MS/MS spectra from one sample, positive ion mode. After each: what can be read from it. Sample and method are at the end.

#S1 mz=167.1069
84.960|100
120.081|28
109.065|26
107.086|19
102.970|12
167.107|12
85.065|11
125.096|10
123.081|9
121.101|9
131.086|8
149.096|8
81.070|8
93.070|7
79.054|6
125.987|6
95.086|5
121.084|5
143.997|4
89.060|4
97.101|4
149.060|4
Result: Mass differences fit C2H4O2 to 107.086. Small ions: 149.096 C10H13O+, 125.096 C8H13O+, 123.081 C8H11O+, 121.101 C9H13+, 120.081 C8H10N+, 109.065 C7H9O+, 107.086 C8H11+, 95.086 C7H11+, 93.070 C7H9+, 85.065 C5H9O+, 81.070 C6H9+, 79.054 C6H7+. Retention 0.7 min.

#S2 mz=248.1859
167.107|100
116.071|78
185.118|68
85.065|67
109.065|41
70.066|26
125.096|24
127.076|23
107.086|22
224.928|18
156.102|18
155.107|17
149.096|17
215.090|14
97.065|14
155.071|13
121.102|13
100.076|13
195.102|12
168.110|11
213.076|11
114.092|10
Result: Tentative composition C12H26NO4+. Retention 0.7 min.
Assigned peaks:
85.065 C5H9O+
97.065 C6H9O+
107.086 C8H11+
109.065 C7H9O+
121.102 C9H13+
125.096 C8H13O+
127.076 C7H11O2+
149.096 C10H13O+ (C2H13NO3 lost)
155.107 C9H15O2+ (C3H11NO2 lost)
167.107 C10H15O2+ (C2H11NO2 lost)
185.118 C10H17O3+ (C2H9NO lost)

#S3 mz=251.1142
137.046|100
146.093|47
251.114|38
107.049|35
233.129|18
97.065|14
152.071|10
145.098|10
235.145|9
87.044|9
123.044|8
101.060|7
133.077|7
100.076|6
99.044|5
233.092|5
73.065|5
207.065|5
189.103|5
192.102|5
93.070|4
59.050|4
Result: Likely formula C11H14N4O3 ([M+H]+, ion C11H15N4O3+). Retention 0.8 min.
Assigned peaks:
59.050 C3H7O+
73.065 C4H9O+
87.044 C4H7O2+
93.070 C7H9+
97.065 C6H9O+
99.044 C5H7O2+
100.076 C5H10NO+
101.060 C5H9O2+
107.049 C7H7O+
123.044 C7H7O2+
133.077 C8H9N2+
137.046 C5H5N4O+
146.093 C5H12N3O2+
152.071 C8H10NO2+ (C3H5N3O lost)
251.114 precursor

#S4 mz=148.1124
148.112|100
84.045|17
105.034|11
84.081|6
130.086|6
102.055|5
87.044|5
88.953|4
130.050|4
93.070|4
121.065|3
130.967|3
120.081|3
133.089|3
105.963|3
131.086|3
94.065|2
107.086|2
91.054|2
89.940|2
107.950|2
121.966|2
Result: Ion formula C10H14N+; adduct and structure open. May be an in-source fragment. Retention 0.8 min.

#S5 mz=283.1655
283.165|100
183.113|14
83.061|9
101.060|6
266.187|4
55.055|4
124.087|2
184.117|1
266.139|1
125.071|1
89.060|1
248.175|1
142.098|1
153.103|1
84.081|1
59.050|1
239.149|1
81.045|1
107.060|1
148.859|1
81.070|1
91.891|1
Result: Likely formula C14H22N2O4 ([M+H]+, ion C14H23N2O4+). A better scan would help confirm this. Retention 0.8 min.
Assigned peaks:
55.055 C4H7+
59.050 C3H7O+
81.045 C4H5N2+
81.070 C6H9+
83.061 C4H7N2+
84.081 C5H10N+
101.060 C5H9O2+
107.060 C6H7N2+
125.071 C6H9N2O+
153.103 C8H13N2O+
183.113 C9H15N2O2+
266.139 C14H20NO4+ (NH3 lost)
283.165 precursor

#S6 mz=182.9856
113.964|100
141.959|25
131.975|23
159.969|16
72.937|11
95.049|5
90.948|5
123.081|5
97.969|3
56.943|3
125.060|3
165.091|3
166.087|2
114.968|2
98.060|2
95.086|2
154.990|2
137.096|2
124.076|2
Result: Likely inorganic or metal-containing ion. Retention 0.8 min.

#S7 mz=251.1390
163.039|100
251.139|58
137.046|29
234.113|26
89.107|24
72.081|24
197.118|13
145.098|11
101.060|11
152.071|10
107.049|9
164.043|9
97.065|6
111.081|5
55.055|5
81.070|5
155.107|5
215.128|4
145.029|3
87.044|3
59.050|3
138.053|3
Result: Tentatively Caffeoyl putrescin, NCCCCNC(=O)C=Cc1ccc(O)c(O)c1 (C13H18N2O3, [M+H]+). Retention 0.8 min.
Candidates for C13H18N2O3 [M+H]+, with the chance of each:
Caffeoyl putrescin, NCCCCNC(=O)C=Cc1ccc(O)c(O)c1 0.69
something else 0.31
Assigned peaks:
55.055 C4H7+
72.081 C4H10N+
81.070 C6H9+
89.107 C4H13N2+
97.065 C6H9O+
101.060 C5H9O2+
107.049 C7H7O+
111.081 C7H11O+
145.098 C6H13N2O2+
152.071 C8H10NO2+ (C5H9NO lost)
155.107 C9H15O2+ (C4H4N2O lost)
163.039 C9H7O3+ (C4H12N2 lost)
197.118 C11H17O3+ (C2H2N2 lost)
234.113 C13H16NO3+ (NH3 lost)
251.139 precursor

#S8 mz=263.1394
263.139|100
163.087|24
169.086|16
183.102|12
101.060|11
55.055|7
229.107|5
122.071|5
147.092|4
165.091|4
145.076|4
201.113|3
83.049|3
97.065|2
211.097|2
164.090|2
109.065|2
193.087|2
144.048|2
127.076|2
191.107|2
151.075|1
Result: Tentative composition C14H19N2O3+. A better scan would help confirm this. Retention 0.8 min.
Assigned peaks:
55.055 C4H7+
83.049 C5H7O+
97.065 C6H9O+
101.060 C5H9O2+
109.065 C7H9O+
127.076 C7H11O2+
145.076 C9H9N2+
147.092 C9H11N2+
151.075 C9H11O2+
163.087 C9H11N2O+
169.086 C9H13O3+ (C5H6N2 lost)
183.102 C10H15O3+ (C4H4N2 lost)
191.107 C12H15O2+ (C2H4N2O lost)
193.087 C11H13O3+ (C3H6N2 lost)
263.139 precursor

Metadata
Species: Homo sapiens
MS platform: Q Exactive
Study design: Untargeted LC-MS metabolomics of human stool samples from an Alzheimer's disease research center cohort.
Material: stool
Study: U19 Stanford ADRC Samples
Keywords: metabolomics, stool samples
